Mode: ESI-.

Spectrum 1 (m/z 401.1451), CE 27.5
strong (>30%): 59.0138 [C2H3O2-] 179.0713 [C10H11O3-]
medium (5-30%): 89.0246 [C3H5O3-] 146.0374 [C9H6O2-•] 164.0477 [C9H8O3-•] 341.1092
[M+CH3COO]- of C16H22O8; a weak lead is coniferin, COc1cc(C=CCO)ccc1OC1OC(CO)C(O)C(O)C1O or something close to it. Likely class: Organooxygen compounds.
Chance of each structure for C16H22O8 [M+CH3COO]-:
  coniferin, COc1cc(C=CCO)ccc1OC1OC(CO)C(O)C(O)C1O: 0.65
  COc1ccc(C=CCO)cc1OC1OC(CO)C(O)C(O)C1O: 0.03
  something else: 0.32

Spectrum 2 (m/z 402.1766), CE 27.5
strong (>30%): 59.0138 [C2H3O2-] 61.9883 71.0139 [C3H3O2-] 73.0294 [C3H5O2-] 85.0295 [C4H5O2-] 89.0246 [C3H5O3-] 101.0245 [C4H5O3-] 113.0247 [C5H5O3-] 161.0456 [C6H9O5-] 269.1031 [C13H17O6- loss of C5H11NO3] 270.1062
medium (5-30%): 57.0344 [C3H5O-] 60.0172 72.0171 73.1039 83.0138 [C4H3O2-] 95.0140 [C5H3O2-] 97.0295 [C5H5O2-] 99.0087 [C4H3O3-] 102.0280 114.0278 119.0352 [C4H7O4-] 120.0816 [C8H10N-] 125.0247 [C6H5O3-] 159.0303 [C6H7O5-] 162.0491 359.1724 [C17H27O8- loss of HNCO] 359.2768
Ion formula probably C18H28NO9-.

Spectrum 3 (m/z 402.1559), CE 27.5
strong (>30%): 61.9883 102.0561 [C4H8NO2-] 128.0355 [C5H6NO3-] 160.0533 [C10H8O2-•] 175.0762 [C11H11O2-] 273.1700 329.1410 [C19H21O5- loss of C2H3NO2]
medium (5-30%): 59.0138 [C2H3O2-] 71.0135 [C3H3O2-] 144.9292 162.0325 [C9H6O3-•] 177.0560 [C10H9O3-] 178.0269 [C9H6O4-•] 186.9445 193.0501 [C10H9O4-] 194.0604 206.0160 358.2238
Ion formula probably C21H24NO7-.

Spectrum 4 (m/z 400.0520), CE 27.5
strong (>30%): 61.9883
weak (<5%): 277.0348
Ion formula probably C15H14NO12-.

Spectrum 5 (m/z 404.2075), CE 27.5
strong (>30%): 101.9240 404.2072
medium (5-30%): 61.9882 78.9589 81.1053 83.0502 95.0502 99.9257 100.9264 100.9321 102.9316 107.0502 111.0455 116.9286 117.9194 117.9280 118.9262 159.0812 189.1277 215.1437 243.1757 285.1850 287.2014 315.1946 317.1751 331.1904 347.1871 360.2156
Small ions: 111.0455 C6H7O2-, 107.0502 C7H7O-, 95.0502 C6H7O-, 83.0502 C5H7O-.

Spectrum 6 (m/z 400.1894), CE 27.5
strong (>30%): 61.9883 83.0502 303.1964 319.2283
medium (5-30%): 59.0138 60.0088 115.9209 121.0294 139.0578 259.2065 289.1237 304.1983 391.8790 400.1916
Small ions: 83.0502 C5H7O-, 59.0138 C2H3O2-.

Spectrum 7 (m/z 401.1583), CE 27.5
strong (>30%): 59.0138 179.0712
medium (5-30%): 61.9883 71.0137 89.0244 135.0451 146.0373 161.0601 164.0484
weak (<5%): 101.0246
Small ions: 89.0244 C3H5O3-, 71.0137 C3H3O2-, 59.0138 C2H3O2-.

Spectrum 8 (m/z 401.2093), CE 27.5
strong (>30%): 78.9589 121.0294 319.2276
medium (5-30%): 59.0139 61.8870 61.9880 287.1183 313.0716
Formula candidates: C20H34O6P- (66% of fragment height). Small ions: 121.0294 C7H5O2-, 59.0139 C2H3O2-.

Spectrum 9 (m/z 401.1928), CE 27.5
strong (>30%): 61.9883
medium (5-30%): 130.0874 [C6H12NO2-] 161.0246 [C9H5O3-] 176.0473 338.1971 357.1345
Ion formula probably C18H29N2O8-.

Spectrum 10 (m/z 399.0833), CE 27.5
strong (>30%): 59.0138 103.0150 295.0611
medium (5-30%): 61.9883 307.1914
Formula candidates: C19H15N2O8- (73% of fragment height). Assuming C19H15N2O8-: fragment formulas: 295.0611 C17H11O5-, 103.0150 C2H3N2O3-, 59.0138 C2H3O2-.

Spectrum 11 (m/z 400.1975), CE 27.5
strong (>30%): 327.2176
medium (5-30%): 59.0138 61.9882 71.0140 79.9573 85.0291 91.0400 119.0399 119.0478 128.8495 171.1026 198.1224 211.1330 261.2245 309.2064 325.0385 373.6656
Composition C19H30NO8-; not identified further. Some main peaks are unassigned, so the spectrum may be mixed.

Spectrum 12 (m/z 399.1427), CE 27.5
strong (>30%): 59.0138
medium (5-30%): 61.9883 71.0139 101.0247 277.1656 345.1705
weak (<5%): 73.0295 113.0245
Formula candidates: C15H28O10P- (72% of fragment height). Assuming C15H28O10P-: peaks explained: 277.1656 C13H25O6-, 113.0245 C5H5O3-, 101.0247 C4H5O3-, 73.0295 C3H5O2-, 71.0139 C3H3O2-, 59.0138 C2H3O2-.

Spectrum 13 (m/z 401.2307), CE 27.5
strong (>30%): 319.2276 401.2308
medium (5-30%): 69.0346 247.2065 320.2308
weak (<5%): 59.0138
Small ions: 69.0346 C4H5O-.

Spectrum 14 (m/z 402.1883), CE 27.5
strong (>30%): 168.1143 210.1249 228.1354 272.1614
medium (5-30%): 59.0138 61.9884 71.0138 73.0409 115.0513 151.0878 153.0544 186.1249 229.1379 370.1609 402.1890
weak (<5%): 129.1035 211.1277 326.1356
Formula candidates: C17H28N3O8- (91% of fragment height). Assuming C17H28N3O8-: fragment formulas: 326.1356 C14H20N3O6-, 272.1614 C12H22N3O4-, 228.1354 C10H18N3O3-, 210.1249 C10H16N3O2-, 186.1249 C8H16N3O2-, 168.1143 C8H14N3O-, 151.0878 C8H11N2O-, 129.1035 C6H13N2O-, 115.0513 C4H7N2O2-, 73.0409 C2H5N2O-, 71.0138 C3H3O2-, 59.0138 C2H3O2-.

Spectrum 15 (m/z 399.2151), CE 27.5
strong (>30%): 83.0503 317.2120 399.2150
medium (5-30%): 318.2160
Small ions: 83.0503 C5H7O-.

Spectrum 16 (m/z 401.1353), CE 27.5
strong (>30%): 401.1353 [C20H21N2O7- (precursor)]
medium (5-30%): 240.0523 [C10H10NO6- loss of C10H11NO] 241.0607 255.0772 [C14H11N2O3- loss of C6H10O4] 267.0411 281.0930 [C16H13N2O3- loss of C4H8O4] 283.0722 [C15H11N2O4- loss of C5H10O3] 295.0724 [C16H11N2O4- loss of C4H10O3] 309.0883 [C17H13N2O4- loss of C3H8O3] 337.0831 [C18H13N2O5- loss of C2H8O2] 369.1091 [C19H17N2O6- loss of CH4O]
weak (<5%): 61.9881 176.0111 191.0350 [C10H7O4-] 209.0459 [C10H9O5- loss of C10H12N2O2] 212.0740 226.0372 227.0831 [C13H11N2O2- loss of C7H10O5] 239.0466 [C13H7N2O3- loss of C7H14O4] 251.0829 [C15H11N2O2- loss of C5H10O5] 253.0623 [C14H9N2O3- loss of C6H12O4] 267.0771 [C15H11N2O3- loss of C5H10O4] 282.0649 293.0573 294.0662 315.0980 341.1151 [C18H17N2O5- loss of C2H4O2] 370.1124
Likely formula C20H22N2O7 ([M-H]-, ion C20H21N2O7-).

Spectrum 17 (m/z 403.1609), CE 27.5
strong (>30%): 59.0138 [C2H3O2-] 197.1183 [C11H17O3-] 241.1081 [C12H17O5- loss of C6H10O5]
medium (5-30%): 71.0139 [C3H3O2-] 89.0245 [C3H5O3-] 181.0870 [C10H13O3-] 223.0973 [C12H15O4- loss of C6H12O6] 242.1117 403.1610 [C18H27O10- (precursor)]
weak (<5%): 101.0247 [C4H5O3-] 137.0975 [C9H13O-]
[M-H]- of C18H28O10; a weak lead is CC(=CC=CCC(C)C(O)CC(=O)O)C(=O)OC1OC(CO)C(O)C(O)C1O or something close to it.

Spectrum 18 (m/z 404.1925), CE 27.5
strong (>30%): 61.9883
Ion formula probably C18H30NO9-.

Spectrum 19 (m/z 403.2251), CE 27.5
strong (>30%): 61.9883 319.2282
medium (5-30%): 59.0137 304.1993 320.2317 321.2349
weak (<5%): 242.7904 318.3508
Formula candidates: C22H31N2O5- (67% of fragment height). Small ions: 59.0137 C2H3O2-.

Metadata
Source given for the study: Sagittaria trifolia
MS platform: Q Exactive
Study: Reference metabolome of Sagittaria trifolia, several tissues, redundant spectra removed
